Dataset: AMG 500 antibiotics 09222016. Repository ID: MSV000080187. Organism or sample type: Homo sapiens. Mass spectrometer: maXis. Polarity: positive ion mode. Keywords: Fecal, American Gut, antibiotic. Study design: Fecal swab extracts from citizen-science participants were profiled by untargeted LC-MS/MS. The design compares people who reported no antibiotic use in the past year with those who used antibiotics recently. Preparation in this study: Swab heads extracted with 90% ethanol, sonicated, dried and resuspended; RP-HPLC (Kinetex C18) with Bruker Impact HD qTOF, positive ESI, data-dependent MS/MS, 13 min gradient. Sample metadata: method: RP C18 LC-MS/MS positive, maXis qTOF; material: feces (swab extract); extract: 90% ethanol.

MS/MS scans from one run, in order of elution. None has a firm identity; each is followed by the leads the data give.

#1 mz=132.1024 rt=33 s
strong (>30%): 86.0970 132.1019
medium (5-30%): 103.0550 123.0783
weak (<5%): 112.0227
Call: Tentatively Leucine, CC(C)CC(N)C(=O)O or a related isomer (C6H13NO2, [M+H]+). A better scan would help confirm this.
Ranked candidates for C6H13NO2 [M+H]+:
Leucine, CC(C)CC(N)C(=O)O (56%)
Isoleucine, CCC(C)C(N)C(=O)O (5%)
not listed (39%)
Fragment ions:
132.1019 precursor
86.0970 C5H12N+ (CH2O2 lost)

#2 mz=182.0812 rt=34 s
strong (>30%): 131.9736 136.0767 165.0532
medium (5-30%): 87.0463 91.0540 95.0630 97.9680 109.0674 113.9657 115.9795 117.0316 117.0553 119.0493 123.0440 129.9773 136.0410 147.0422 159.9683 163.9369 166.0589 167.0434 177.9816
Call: The ion is C9H12NO3+. A better scan would help confirm this.

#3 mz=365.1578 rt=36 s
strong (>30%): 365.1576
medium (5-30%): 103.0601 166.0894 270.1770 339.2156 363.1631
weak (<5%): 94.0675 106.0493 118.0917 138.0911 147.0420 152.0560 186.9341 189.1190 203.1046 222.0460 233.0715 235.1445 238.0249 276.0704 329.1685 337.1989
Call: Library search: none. No formula scored well. Losses from the precursor: C6H10O5 to 203.1046. Low-mass fragments fit 138.0911 C8H12NO+.

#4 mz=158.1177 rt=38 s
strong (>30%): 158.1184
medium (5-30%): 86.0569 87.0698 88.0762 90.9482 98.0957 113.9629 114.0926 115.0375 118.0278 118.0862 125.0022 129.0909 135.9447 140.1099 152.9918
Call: Ion formula probably C8H16NO2+.

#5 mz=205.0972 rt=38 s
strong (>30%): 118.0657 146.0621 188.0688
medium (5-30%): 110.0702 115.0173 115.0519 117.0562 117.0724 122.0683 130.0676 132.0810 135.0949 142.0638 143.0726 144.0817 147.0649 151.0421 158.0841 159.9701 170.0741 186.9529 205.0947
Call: The ion is C11H13N2O2+. A better scan would help confirm this.

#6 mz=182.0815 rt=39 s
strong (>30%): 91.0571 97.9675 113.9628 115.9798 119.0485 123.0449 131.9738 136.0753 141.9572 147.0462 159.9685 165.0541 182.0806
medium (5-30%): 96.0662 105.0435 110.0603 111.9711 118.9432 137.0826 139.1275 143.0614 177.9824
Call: Likely formula C9H11NO3 ([M+H]+, ion C9H12NO3+).

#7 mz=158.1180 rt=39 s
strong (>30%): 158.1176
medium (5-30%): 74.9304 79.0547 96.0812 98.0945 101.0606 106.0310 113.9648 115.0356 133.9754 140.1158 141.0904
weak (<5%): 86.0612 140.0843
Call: The ion is C8H16NO2+. A better scan would help confirm this.

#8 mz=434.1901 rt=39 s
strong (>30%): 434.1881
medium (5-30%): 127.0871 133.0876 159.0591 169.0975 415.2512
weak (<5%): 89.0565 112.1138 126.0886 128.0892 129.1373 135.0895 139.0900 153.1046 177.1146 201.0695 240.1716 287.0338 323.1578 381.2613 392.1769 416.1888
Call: [M+H]+ of C25H27N3O2S; best candidate, uncertain: Brexpiprazole, O=c1ccc2ccc(OCCCCN3CCN(c4cccc5sccc45)CC3)cc2[nH]1.
